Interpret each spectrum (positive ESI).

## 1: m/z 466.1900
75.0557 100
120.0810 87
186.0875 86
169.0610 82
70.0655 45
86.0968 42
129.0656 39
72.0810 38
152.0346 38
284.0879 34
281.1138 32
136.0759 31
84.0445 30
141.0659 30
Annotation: Low-mass fragments fit 169.0610 C7H9N2O3+, 141.0659 C6H9N2O2+, 136.0759 C8H10NO+, 129.0656 C5H9N2O2+, 120.0810 C8H10N+, 86.0968 C5H12N+, 84.0445 C4H6NO+, 75.0557 C2H7N2O+, 72.0810 C4H10N+, 70.0655 C4H8N+. Often a marker: 136.0759 (tyrosine immonium), 120.0810 (phenylalanine immonium), 86.0968 (leucine or isoleucine immonium); isomers are possible. Eluted at 1.0 min.

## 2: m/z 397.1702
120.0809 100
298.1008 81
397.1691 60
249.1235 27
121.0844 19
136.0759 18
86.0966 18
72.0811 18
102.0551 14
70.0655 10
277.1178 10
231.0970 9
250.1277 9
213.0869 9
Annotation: Low-mass fragments fit 136.0759 C8H10NO+, 120.0809 C8H10N+, 102.0551 C4H8NO2+, 86.0966 C5H12N+, 72.0811 C4H10N+, 70.0655 C4H8N+. Often a marker: 136.0759 (tyrosine immonium), 120.0809 (phenylalanine immonium), 86.0966 (leucine or isoleucine immonium); isomers are possible. Eluted at 1.0 min.

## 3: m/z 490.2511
72.0811 100 C4H10N+
86.0966 96 C5H12N+
74.0603 44 C3H8NO+
171.1496 42 C9H19N2O+
230.1144 27 C9H16N3O4+
119.0813 26 C4H11N2O2+
175.0713 26 C6H11N2O4+
243.1338 25 C11H19N2O4+
101.0710 25 C4H9N2O+
203.1030 23 C8H15N2O4+
199.1447 22 C10H19N2O2+
84.0446 20 C4H6NO+
70.0655 19 C4H8N+
129.1021 19
Annotation: Ion formula probably C20H36N5O9+. Eluted at 1.0 min.

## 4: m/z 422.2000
120.0809 100 C8H10N+
276.1340 16 C14H18N3O3+
72.0810 15 C4H10N+
86.0966 14 C5H12N+
70.0655 8 C4H8N+
129.0660 8 C5H9N2O2+
110.0714 7 C5H8N3+
191.1179 5 C11H15N2O+
84.0810 5 C5H10N+
84.0447 5 C4H6NO+
136.0761 3
121.0842 3
231.1125 3
219.1130 3
Annotation: Ion formula probably C17H29N5NaO6+. This ion alone may not settle the call. Eluted at 1.1 min.

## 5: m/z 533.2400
70.0656 100 C4H8N+
318.1483 70 C13H24N3O4S+
169.0973 68 C8H13N2O2+
86.0966 62 C5H12N+
141.1022 50 C7H13N2O+
72.0812 33 C4H10N+
74.0604 22 C3H8NO+
201.1239 21 C9H17N2O3+
221.0957 21
173.0924 11 C7H13N2O3+
102.0552 10 C4H8NO2+
201.0869 9 C8H13N2O4+
110.0713 8 C5H8N3+
143.0819 8 C6H11N2O2+
Annotation: Likely formula C21H36N6O8S ([M+H]+, ion C21H37N6O8S+). Eluted at 1.1 min.
Ranked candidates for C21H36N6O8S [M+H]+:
- 11% CSCCC(NC(=O)C(C)NC(=O)C1CCCN1C(=O)C(NC(=O)C(N)CC(N)=O)C(C)O)C(=O)O (in silico)
- 89% not listed

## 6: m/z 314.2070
70.0655 100 C4H8N+
169.1337 61 C9H17N2O+
86.0966 59 C5H12N+
72.0811 31 C4H10N+
197.1286 26 C10H17N2O2+
215.1394 24 C10H19N2O3+
156.0770 15 C6H10N3O2+
110.0714 15 C5H8N3+
314.2088 8 precursor
84.0810 7 C5H10N+
84.0446 6 C4H6NO+
129.1025 6
201.1236 4 C9H17N2O3+
185.1654 2
Annotation: Tentatively Pro-Val-Val, CC(C)C(NC(=O)C(NC(=O)C1CCCN1)C(C)C)C(=O)O or a related isomer (C15H27N3O4, [M+H]+). Eluted at 1.1 min.
Ranked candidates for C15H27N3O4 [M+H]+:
- 61% Pro-Val-Val, CC(C)C(NC(=O)C(NC(=O)C1CCCN1)C(C)C)C(=O)O
- 39% not listed

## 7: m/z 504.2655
86.0965 100 C5H12N+
72.0811 34 C4H10N+
70.0655 22 C4H8N+
102.0549 19 C4H8NO2+
84.0443 19 C4H6NO+
286.1399 17 C12H20N3O5+
129.1024 17
101.0709 13 C4H9N2O+
203.1027 12 C8H15N2O4+
84.0809 12 C5H10N+
187.0713 11 C7H11N2O4+
504.2621 11 precursor
147.1129 10 C6H15N2O2+
217.0828 10 C8H13N2O5+
Annotation: Likely formula C21H37N5O9 ([M+H]+, ion C21H38N5O9+). A better scan would help confirm this. Eluted at 1.1 min.

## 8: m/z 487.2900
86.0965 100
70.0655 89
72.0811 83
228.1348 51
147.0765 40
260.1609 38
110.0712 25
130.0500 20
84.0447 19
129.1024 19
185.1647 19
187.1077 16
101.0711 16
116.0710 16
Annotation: Low-mass fragments fit 147.0765 C5H11N2O3+, 130.0500 C5H8NO3+, 116.0710 C5H10NO2+, 110.0712 C5H8N3+, 101.0711 C4H9N2O+, 86.0965 C5H12N+, 84.0447 C4H6NO+, 72.0811 C4H10N+, 70.0655 C4H8N+. Often a marker: 110.0712 (histidine immonium), 86.0965 (leucine or isoleucine immonium), 84.0447 (glutamate or glutamine fragment); isomers are possible. Eluted at 1.1 min.

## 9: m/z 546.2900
229.0938 100 C8H13N4O4+
86.0966 58 C5H12N+
328.1615 57
72.0811 47 C4H10N+
70.0654 43 C4H8N+
212.0660 34 C8H10N3O4+
184.0719 29 C7H10N3O3+
87.0555 21 C3H7N2O+
217.1187 19 C9H17N2O4+
129.1026 17
110.0713 10 C5H8N3+
102.0553 9 C4H8NO2+
229.1157 8
195.0412 7
Annotation: Likely formula C22H39N7O9 ([M+H]+, ion C22H40N7O9+). Eluted at 1.1 min.

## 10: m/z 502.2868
86.0965 100 C5H12N+
185.1651 85 C10H21N2O+
90.0551 53 C3H8NO2+
72.0811 50 C4H10N+
213.1597 45 C11H21N2O2+
70.0655 23 C4H8N+
272.1243 18 C11H18N3O5+
183.0760 17 C8H11N2O3+
155.0818 12 C7H11N2O2+
244.0934 12 C9H14N3O5+
201.0879 12 C8H13N2O4+
342.2034 12 C16H28N3O5+
129.1024 12
84.0445 9 C4H6NO+
Annotation: Ion formula probably C22H40N5O8+. This ion alone may not settle the call. Eluted at 1.1 min.

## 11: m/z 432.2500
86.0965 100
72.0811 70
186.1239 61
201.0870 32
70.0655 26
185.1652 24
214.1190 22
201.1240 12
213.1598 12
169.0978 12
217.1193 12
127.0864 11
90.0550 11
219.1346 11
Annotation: Low-mass fragments fit 127.0864 C6H11N2O+, 90.0550 C3H8NO2+, 86.0965 C5H12N+, 72.0811 C4H10N+, 70.0655 C4H8N+. Often a marker: 86.0965 (leucine or isoleucine immonium), 70.0655 (proline immonium); isomers are possible. Eluted at 1.1 min.

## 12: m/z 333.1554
86.0965 100 C5H12N+
187.0866 59 C11H11N2O+
99.0553 52 C4H7N2O+
230.1287 32 C13H16N3O+
159.0919 31 C10H11N2+
120.0809 29 C8H10N+
132.0807 26 C9H10N+
72.0810 21 C4H10N+
258.1243 20 C14H16N3O2+
199.1806 18
245.0933 16 C13H13N2O3+
84.0810 15 C5H10N+
70.0655 14 C4H8N+
129.1021 13
Annotation: [M+H]+ of C16H20N4O4; probably CC(N)C(=O)NC(Cc1c[nH]c2ccccc12)C(=O)NCC(=O)O or a near isomer. Likely class: Polypeptides. Eluted at 1.1 min.
Ranked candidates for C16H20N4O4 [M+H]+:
- 74% CC(N)C(=O)NC(Cc1c[nH]c2ccccc12)C(=O)NCC(=O)O
- 26% not listed

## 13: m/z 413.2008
413.2015 100 precursor
70.0655 56 C4H8N+
86.0966 42 C5H12N+
110.0715 31 C5H8N3+
84.0809 30 C5H10N+
72.0812 27 C4H10N+
229.1548 22 C11H21N2O3+
129.1022 18
84.0445 14 C4H6NO+
136.0761 8 C8H10NO+
383.1913 8 C17H27N4O6+
60.0448 7 C2H6NO+
130.0859 7 C6H12NO2+
395.1902 7
Annotation: Ion formula probably C18H29N4O7+. This ion alone may not settle the call. Eluted at 1.1 min.

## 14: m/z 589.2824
129.0659 100 C5H9N2O2+
102.0550 76 C4H8NO2+
101.0711 68 C4H9N2O+
86.0965 66 C5H12N+
258.1087 49 C10H16N3O5+
329.1447 46
201.0867 45 C8H13N2O4+
148.0607 34 C5H10NO4+
70.0655 28 C4H8N+
157.1337 25 C8H17N2O+
84.0446 23 C4H6NO+
185.1290 21 C9H17N2O2+
414.2362 17
72.0811 16 C4H10N+
Annotation: Likely formula C24H40N6O11 ([M+H]+, ion C24H41N6O11+). Likely class: Carboxylic acids and derivatives. Eluted at 1.2 min.

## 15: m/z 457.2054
457.2061 100 precursor
386.1686 23 C18H25N3NaO5+
110.0714 23 C5H8N3+
70.0655 21 C4H8N+
342.1428 21 C16H21N3NaO4+
289.1160 14 C13H18N2NaO4+
86.0965 13 C5H12N+
413.1808 12
72.0809 10 C4H10N+
156.0768 10 C6H10N3O2+
245.0898 9 C11H14N2NaO3+
209.0901 9 C8H14N2NaO3+
129.1019 8
84.0807 6 C5H10N+
Annotation: Likely formula C21H30N4O6 ([M+Na]+, ion C21H30N4NaO6+). Likely class: Polypeptides. Eluted at 1.2 min.
Ranked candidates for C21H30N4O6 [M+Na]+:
- 8% CC(NC(=O)C1CCCN1C(=O)C(NC(=O)C(N)Cc1ccccc1)C(C)O)C(=O)O (in silico)
- 5% CC(NC(=O)C1CCCN1C(=O)C(Cc1ccccc1)NC(=O)C(N)C(C)O)C(=O)O (in silico)
- 87% not listed

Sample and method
Organism: Mus musculus
MS platform: Q Exactive
Preparation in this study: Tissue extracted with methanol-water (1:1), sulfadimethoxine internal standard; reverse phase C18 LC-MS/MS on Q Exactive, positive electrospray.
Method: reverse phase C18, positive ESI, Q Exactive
Extract: methanol-water (1:1)
Study: ABX 3D Mouse Plates 1-16
Accession: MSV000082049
